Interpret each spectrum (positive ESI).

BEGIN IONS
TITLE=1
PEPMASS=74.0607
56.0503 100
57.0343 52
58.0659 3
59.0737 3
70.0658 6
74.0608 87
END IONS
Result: Ion formula probably C3H8NO+. tR 10.4 min. Collision energy 30.
Chance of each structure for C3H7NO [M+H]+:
- 2-aminoprop-2-en-1-ol, C=C(N)CO (0.09)
- N-Methylacetamide, CNC(C)=O (0.08)
- Propanamide, CCC(N)=O (0.07)
- Aminoacetone, CC(=O)CN (0.06)
- 3-aminoprop-2-en-1-ol, NC=CCO (0.06)
- none of these (0.64)
Peaks:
- 56.0503 C3H6N+ loss of H2O
- 57.0343 C3H5O+ loss of NH3
- 74.0608 C3H8NO+ precursor

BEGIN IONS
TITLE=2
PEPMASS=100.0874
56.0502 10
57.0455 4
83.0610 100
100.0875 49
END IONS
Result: Likely formula C4H9N3 ([M+H]+, ion C4H10N3+). tR 10.5 min. Collision energy 30.
Peaks:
- 56.0502 C3H6N+ loss of CH4N2
- 83.0610 C4H7N2+ loss of NH3
- 100.0875 C4H10N3+ precursor

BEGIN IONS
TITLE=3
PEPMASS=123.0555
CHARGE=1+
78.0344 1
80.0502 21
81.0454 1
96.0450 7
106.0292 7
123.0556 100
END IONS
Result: [M+H]+ of C6H6N2O; probably Nicotinamide, NC(=O)c1cccnc1 or a near isomer. Likely class: Pyridines and derivatives. tR 10.3 min. Collision energy 30.
Chance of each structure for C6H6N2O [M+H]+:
- Nicotinamide, NC(=O)c1cccnc1 (0.44)
- none of these (0.56)
Peaks:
- 78.0344 C5H4N+ loss of CH3NO
- 80.0502 C5H6N+ loss of HNCO
- 96.0450 C5H6NO+ loss of HCN
- 106.0292 C6H4NO+ loss of NH3
- 123.0556 C6H7N2O+ precursor

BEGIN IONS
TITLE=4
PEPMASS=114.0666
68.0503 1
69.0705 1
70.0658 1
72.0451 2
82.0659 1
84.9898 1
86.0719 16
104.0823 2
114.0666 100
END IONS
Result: [M+H]+ of C4H7N3O; a weak lead is Creatinine, CN1CC(=O)NC1=N or something close to it. Likely class: Carboxylic acids and derivatives. tR 10.5 min. Collision energy 30.
Chance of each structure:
- Creatinine, CN1CC(=O)NC1=N as [M+H]+ (0.37)
- Creatine, CN(CC(=O)O)C(=N)N as [M+H-H2O]+ (0.07)
- none of these (0.56)
Peaks:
- 72.0451 C3H6NO+ loss of CH2N2
- 86.0719 C3H8N3+ loss of CO
- 114.0666 C4H8N3O+ precursor

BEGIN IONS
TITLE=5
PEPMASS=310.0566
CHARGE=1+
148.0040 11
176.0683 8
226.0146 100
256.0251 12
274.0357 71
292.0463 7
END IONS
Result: Likely formula C8H17NO8S ([M+Na]+, ion C8H17NNaO8S+). tR 10.4 min. Collision energy 30.
Chance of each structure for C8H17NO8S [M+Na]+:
- O=C(CNCCS(=O)(=O)O)C(O)C(O)C(O)CO (0.11)
- O=CC(NCCS(=O)(=O)O)C(O)C(O)C(O)CO (in silico) (0.11)
- O=S(=O)(O)CCNC1C(O)OC(CO)C(O)C1O (in silico) (0.04)
- none of these (0.74)
Peaks:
- 148.0040 C2H7NNaO3S+
- 292.0463 C8H15NNaO7S+ loss of H2O

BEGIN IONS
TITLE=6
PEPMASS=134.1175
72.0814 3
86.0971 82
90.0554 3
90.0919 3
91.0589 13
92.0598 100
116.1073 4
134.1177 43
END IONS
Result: The ion is C6H16NO2+. The spectrum may be mixed. tR 10.5 min. Collision energy 30.

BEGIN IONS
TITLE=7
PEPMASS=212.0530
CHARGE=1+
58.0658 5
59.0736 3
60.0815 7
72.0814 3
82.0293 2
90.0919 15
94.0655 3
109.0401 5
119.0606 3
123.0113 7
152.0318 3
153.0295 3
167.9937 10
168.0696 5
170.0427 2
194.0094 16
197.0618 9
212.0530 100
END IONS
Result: The ion is C7H11NNaO5+. tR 10.5 min. Collision energy 30.

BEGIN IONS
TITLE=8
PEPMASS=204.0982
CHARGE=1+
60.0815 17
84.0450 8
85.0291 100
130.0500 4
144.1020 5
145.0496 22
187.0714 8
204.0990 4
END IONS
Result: Formula candidates: C7H14N3O4+, score 0.90. Top candidate: [M+H]+ of C7H13N3O4. Under C7H14N3O4+: main product ions: 187.0714 C7H11N2O4+, 145.0496 C6H9O4+, 130.0500 C5H8NO3+, 85.0291 C4H5O2+, 84.0450 C4H6NO+, 60.0815 C3H10N+. The spectrum may be mixed. tR 10.3 min. Collision energy 30.

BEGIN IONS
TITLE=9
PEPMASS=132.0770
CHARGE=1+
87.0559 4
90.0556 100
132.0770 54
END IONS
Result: [M+H]+ of C4H9N3O2; a weak lead is Creatine, CN(CC(=O)O)C(=N)N or something close to it. tR 10.5 min. Collision energy 30.
Chance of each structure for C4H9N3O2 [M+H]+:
- Creatine, CN(CC(=O)O)C(=N)N (0.43)
- none of these (0.57)
Peaks:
- 90.0556 C3H8NO2+ loss of CH2N2
- 132.0770 C4H10N3O2+ precursor

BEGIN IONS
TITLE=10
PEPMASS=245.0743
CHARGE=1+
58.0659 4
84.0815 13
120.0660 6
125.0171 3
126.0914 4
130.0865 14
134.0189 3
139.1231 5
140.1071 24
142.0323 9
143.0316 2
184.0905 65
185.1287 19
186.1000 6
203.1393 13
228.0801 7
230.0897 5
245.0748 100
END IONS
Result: Low-mass fragments fit 120.0660 C4H10NO3+. The spectrum may be mixed. tR 10.4 min. Collision energy 30.

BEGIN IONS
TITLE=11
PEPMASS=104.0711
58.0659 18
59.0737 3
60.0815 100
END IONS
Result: Likely formula C4H9NO2 ([M+H]+, ion C4H10NO2+). The spectrum may be mixed. tR 10.3 min. Collision energy 30.
Peaks:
- 58.0659 C3H8N+ loss of CH2O2
- 60.0815 C3H10N+ loss of CO2

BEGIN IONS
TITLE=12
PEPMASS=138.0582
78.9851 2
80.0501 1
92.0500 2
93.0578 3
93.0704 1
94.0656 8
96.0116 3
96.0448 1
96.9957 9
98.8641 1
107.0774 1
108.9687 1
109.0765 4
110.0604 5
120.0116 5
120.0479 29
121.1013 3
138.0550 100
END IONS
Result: Formula candidates: C4H12NO2S+, score 0.22. Mass differences fit H2O to 120.0479, C3H6 to 96.0116. tR 10.4 min. Collision energy 30.

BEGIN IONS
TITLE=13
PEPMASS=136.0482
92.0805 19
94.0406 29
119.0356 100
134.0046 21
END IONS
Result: The ion is C4H7N3NaO+. This ion alone may not settle the call. tR 10.5 min. Collision energy 30.

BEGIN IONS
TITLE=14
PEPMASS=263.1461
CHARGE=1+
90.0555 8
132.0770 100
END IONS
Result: The ion is C8H19N6O4+. Likely class: Carboxylic acids and derivatives. tR 10.4 min. Collision energy 30.
Peaks:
- 90.0555 C3H8NO2+
- 132.0770 C4H10N3O2+

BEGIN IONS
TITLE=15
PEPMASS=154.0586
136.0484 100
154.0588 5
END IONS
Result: Likely Creatine, CN(CC(=O)O)C(=N)N (C4H9N3O2, [M+Na]+). Likely class: Carboxylic acids and derivatives. tR 10.5 min. Collision energy 30.
Chance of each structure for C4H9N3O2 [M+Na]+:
- Creatine, CN(CC(=O)O)C(=N)N (0.75)
- 2-carbamimidamidopropanoic acid, CC(NC(=N)N)C(=O)O (0.06)
- none of these (0.19)
Peaks:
- 136.0484 C4H7N3NaO+ loss of H2O
- 154.0588 C4H9N3NaO2+ precursor

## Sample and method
Organism or sample type: Mus musculus
MS platform: Thermo Q Exactive HF-X Orbitrap
Study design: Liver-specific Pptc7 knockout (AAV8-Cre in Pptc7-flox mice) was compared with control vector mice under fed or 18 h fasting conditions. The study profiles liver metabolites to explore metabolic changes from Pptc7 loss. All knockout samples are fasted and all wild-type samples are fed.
Material: Liver
Extract: acetonitrile/methanol/water 4/4/2
Genotype: wild type
Treatment: fed (control)
Method: HILIC positive mode
Title: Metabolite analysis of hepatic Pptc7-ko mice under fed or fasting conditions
